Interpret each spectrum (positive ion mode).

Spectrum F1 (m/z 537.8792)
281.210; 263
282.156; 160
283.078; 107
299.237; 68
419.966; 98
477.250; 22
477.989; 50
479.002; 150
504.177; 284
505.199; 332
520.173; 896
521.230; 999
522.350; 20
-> Reads as inorganic or metal-containing ion. This scan alone may not settle the call. RT = 89.3 min

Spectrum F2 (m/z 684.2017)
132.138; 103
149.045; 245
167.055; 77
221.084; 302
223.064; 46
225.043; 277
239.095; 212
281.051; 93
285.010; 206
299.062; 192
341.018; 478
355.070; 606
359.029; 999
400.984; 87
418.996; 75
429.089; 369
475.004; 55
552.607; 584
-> Reads as siloxane background ion. RT = 90.0 min

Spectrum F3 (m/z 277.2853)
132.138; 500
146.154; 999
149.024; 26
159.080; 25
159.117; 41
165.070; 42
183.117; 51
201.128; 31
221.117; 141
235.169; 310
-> Small ions: 146.154 C8H20NO+, 132.138 C7H18NO+. RT = 88.7 min

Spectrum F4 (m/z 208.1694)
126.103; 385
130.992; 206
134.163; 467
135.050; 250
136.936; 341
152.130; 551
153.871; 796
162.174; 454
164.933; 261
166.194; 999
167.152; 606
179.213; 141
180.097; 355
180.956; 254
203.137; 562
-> Composition C13H22NO+; not identified further. This scan alone may not settle the call. RT = 90.1 min

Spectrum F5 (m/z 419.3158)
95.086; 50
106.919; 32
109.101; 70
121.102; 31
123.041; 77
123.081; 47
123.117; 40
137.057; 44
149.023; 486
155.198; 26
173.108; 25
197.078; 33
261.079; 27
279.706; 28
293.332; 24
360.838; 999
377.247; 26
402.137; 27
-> C26H43O4+; most likely C26H42O4 as [M+H]+. No structure assigned. Much of the strong signal is not assigned to this ion. RT = 89.5 min

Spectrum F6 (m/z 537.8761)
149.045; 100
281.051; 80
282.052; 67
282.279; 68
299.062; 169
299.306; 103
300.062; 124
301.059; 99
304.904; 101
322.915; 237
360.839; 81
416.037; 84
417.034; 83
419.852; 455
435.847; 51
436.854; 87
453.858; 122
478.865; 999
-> Reads as inorganic or metal-containing ion. RT = 88.1 min

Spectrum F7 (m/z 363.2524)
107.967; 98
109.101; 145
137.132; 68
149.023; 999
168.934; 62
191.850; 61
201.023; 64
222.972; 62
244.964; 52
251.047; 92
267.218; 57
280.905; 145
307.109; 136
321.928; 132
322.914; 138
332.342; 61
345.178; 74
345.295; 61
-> Small ions: 137.132 C10H17+, 109.101 C8H13+. RT = 88.0 min

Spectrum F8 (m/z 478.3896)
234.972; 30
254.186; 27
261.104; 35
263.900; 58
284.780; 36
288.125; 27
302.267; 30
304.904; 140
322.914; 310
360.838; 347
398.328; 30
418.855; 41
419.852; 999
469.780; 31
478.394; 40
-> Best ion formula, uncertain: C29H52NO4+. This scan alone may not settle the call. Much of the strong signal is not assigned to this ion. RT = 89.5 min

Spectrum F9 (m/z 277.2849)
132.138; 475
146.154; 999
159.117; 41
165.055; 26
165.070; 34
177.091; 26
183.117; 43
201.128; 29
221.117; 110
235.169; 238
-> Small ions: 146.154 C8H20NO+, 132.138 C7H18NO+. RT = 89.8 min

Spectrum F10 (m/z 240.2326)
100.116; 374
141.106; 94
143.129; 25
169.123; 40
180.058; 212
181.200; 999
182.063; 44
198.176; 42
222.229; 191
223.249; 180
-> Best ion formula, uncertain: C15H30NO+. This scan alone may not settle the call. Much of the strong signal is not assigned to this ion. RT = 88.4 min

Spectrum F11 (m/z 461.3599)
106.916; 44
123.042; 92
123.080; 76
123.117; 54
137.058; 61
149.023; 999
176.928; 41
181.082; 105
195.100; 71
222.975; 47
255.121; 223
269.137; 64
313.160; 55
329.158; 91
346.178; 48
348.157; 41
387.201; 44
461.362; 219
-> C29H49O4+; most likely C29H48O4 as [M+H]+. No structure assigned. Likely class: Benzene and substituted derivatives. RT = 88.1 min.
Possible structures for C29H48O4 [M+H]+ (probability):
- 1-O-decyl 2-O-undecyl benzene-1,2-dicarboxylate, CCCCCCCCCCCOC(=O)c1ccccc1C(=O)OCCCCCCCCCC 0.20
- 2-henicosoxycarbonylbenzoic acid, CCCCCCCCCCCCCCCCCCCCCOC(=O)c1ccccc1C(=O)O 0.07
- something else 0.73
Fragment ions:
- 123.080 = C8H11O+
- 123.117 = C9H15+
- 149.023 = C8H5O3+
- 461.362 = precursor

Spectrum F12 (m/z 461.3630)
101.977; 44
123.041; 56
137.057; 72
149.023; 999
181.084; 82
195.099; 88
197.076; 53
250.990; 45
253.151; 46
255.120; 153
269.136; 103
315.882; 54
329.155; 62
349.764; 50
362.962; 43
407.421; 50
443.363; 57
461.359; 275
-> C29H49O4+; most likely C29H48O4 as [M+H]+. No structure assigned. Likely class: Benzene and substituted derivatives. This scan alone may not settle the call. RT = 89.2 min.
Possible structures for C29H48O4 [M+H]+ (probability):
- 1-O-decyl 2-O-undecyl benzene-1,2-dicarboxylate, CCCCCCCCCCCOC(=O)c1ccccc1C(=O)OCCCCCCCCCC 0.20
- CCCCCCCCCCCCCCOC(=O)c1ccccc1C(=O)OC(C(C)C)C(C)C 0.03
- 2-O-heptan-2-yl 1-O-tetradecyl benzene-1,2-dicarboxylate, CCCCCCCCCCCCCCOC(=O)c1ccccc1C(=O)OC(C)CCCCC 0.03
- something else 0.74
Fragment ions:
- 149.023 = C8H5O3+
- 461.359 = precursor

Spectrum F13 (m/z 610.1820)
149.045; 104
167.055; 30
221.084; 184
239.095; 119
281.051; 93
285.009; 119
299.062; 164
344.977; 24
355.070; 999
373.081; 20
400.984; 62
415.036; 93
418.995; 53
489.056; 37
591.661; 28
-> Reads as siloxane background ion. This scan alone may not settle the call. RT = 88.0 min

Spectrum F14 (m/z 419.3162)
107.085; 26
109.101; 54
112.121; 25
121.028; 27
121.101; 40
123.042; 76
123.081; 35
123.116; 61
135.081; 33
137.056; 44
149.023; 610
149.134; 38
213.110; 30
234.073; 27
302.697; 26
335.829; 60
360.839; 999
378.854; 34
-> C26H43O4+; most likely C26H42O4 as [M+H]+. No structure assigned. Much of the strong signal is not assigned to this ion. RT = 88.4 min

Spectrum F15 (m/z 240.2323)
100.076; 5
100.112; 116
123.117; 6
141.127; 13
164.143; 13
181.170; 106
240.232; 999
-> Best ion formula, uncertain: C15H30NO+. RT = 89.5 min.
Fragment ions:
- 100.076 = C5H10NO+
- 100.112 = C6H14N+
- 123.117 = C9H15+
- 141.127 = C9H17O+ (loss of C6H13N)
- 240.232 = precursor

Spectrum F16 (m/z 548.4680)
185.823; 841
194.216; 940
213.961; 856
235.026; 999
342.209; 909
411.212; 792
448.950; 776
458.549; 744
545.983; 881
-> Best ion formula, uncertain: C34H62NO4+. This scan alone may not settle the call. RT = 89.9 min

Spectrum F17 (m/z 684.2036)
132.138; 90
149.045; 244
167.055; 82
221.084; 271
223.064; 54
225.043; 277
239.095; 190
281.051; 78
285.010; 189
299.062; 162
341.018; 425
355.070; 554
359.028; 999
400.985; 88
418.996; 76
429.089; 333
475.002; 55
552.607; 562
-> Reads as siloxane background ion. RT = 88.9 min

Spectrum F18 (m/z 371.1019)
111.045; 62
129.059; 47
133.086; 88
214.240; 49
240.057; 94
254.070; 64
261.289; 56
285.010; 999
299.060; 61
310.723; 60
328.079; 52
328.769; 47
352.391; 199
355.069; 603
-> Reads as siloxane background ion. RT = 88.7 min

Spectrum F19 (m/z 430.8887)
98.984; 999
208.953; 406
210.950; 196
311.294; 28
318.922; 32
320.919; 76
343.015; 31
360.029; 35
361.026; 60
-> Reads as inorganic or metal-containing ion. RT = 89.4 min

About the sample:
Species: Homo sapiens
MS platform: LTQ Orbitrap Velos
Study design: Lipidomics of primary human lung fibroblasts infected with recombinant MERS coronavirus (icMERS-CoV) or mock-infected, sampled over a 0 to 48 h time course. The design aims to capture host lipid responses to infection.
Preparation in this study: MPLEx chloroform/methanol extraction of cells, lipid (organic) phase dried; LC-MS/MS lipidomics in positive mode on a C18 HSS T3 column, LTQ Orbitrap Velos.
Material: primary lung fibroblasts
Treatment: icMERS-CoV infection
Time: 48 h
Method: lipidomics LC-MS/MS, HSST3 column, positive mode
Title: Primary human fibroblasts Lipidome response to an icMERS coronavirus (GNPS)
